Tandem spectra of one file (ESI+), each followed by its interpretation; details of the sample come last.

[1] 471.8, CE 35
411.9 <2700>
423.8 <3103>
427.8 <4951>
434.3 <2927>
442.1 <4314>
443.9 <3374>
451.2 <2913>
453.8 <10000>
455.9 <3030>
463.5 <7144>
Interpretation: Likely inorganic or metal-containing ion. RT = 105.6 min

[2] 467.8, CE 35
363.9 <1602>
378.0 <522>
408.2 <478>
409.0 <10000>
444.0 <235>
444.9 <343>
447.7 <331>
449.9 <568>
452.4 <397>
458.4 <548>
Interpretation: Likely inorganic or metal-containing ion. RT = 105.7 min

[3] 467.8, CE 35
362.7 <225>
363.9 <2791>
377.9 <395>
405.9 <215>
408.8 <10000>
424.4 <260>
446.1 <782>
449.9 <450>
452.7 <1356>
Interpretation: Likely inorganic or metal-containing ion. RT = 105.8 min

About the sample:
Listed for the study as a whole: food metagenome, blank sample
Instrument: LTQ-FT (Thermo Fisher Scientific)
This injection: food: Yogurt; organism: food metagenome
Title: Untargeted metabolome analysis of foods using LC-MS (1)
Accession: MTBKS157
